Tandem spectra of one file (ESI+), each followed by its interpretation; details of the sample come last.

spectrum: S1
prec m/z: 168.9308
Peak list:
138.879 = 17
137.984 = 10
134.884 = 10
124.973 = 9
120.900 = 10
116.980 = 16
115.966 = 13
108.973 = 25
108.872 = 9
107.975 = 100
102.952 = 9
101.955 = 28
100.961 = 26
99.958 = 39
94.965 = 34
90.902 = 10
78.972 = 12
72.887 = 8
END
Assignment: Likely inorganic or metal-containing ion. This scan alone may not settle the call. (p = 0.78). RT = 592 s

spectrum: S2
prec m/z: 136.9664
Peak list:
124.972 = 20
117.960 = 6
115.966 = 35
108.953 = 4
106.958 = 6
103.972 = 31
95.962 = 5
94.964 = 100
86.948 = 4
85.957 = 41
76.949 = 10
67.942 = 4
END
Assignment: Likely inorganic or metal-containing ion. (p = 0.80). RT = 591 s

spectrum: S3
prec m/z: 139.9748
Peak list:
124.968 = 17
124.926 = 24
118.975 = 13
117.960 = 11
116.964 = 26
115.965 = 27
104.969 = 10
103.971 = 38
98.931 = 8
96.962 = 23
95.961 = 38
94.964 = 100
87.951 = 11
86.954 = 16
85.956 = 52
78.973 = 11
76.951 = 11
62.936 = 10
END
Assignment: Likely inorganic or metal-containing ion. (p = 0.80). RT = 599 s

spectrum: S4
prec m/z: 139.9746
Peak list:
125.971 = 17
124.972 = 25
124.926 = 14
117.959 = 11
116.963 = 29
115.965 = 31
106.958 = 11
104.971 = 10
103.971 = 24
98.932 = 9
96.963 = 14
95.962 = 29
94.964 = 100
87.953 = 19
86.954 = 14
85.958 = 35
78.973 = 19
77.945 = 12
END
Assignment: Likely inorganic or metal-containing ion. (p = 0.80). RT = 597 s

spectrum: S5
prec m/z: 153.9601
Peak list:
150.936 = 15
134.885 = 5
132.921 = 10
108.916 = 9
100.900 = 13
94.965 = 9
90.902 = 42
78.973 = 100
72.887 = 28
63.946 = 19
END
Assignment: Likely inorganic or metal-containing ion. (p = 0.80). RT = 592 s

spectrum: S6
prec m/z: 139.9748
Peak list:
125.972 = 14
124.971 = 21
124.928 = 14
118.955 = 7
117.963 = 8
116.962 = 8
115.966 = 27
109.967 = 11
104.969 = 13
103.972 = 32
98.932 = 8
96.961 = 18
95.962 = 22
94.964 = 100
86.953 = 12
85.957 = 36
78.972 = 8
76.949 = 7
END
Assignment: Likely inorganic or metal-containing ion. (p = 0.80). RT = 594 s

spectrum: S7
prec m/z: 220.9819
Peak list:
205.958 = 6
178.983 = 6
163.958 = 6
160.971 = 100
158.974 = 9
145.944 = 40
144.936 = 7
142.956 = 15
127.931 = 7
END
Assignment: Likely inorganic or metal-containing ion. (p = 0.80). RT = 593 s

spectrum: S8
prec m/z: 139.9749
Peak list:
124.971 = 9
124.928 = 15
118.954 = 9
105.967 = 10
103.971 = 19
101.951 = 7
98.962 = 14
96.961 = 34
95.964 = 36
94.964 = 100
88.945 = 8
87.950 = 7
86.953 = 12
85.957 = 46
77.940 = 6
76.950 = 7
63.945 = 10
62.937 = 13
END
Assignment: Likely inorganic or metal-containing ion. This scan alone may not settle the call. (p = 0.78). RT = 595 s

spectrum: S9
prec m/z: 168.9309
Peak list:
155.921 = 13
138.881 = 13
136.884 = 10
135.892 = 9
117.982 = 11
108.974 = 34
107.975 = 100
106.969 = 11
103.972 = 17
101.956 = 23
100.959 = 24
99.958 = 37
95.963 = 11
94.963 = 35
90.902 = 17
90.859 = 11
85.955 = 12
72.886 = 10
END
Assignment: Likely inorganic or metal-containing ion. (p = 0.80). RT = 596 s

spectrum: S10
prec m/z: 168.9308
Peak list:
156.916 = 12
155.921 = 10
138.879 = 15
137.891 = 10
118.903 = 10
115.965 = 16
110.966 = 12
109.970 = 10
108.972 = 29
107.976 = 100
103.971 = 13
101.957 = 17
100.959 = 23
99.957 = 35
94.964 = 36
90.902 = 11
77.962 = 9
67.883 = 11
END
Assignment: Likely inorganic or metal-containing ion. (p = 0.80). RT = 594 s

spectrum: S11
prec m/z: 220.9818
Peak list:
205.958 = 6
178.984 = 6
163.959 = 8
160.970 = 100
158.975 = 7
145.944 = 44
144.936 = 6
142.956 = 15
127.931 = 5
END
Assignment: Likely inorganic or metal-containing ion. (p = 0.80). RT = 591 s

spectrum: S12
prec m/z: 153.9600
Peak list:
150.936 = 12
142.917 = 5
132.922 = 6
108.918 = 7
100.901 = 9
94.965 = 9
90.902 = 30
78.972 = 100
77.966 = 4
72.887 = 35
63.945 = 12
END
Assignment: Likely inorganic or metal-containing ion. (p = 0.80). RT = 593 s

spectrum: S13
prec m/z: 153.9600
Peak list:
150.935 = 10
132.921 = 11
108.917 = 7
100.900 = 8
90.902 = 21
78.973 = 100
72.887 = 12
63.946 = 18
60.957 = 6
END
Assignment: Likely inorganic or metal-containing ion. (p = 0.80). RT = 595 s

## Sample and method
Acquired on: impact HD
Study design: Bacterial strains (Paenibacillus peoriae, Pseudomonas fluorescens and an unknown Paenibacillus) were grown on ground coffee and sampled over a time course of 0 to 7 days. Coffee without inoculum serves as a matrix control.
Run type: blank
Dataset: Paenibacillus and Pseudomonas | coffee culture | MS POS
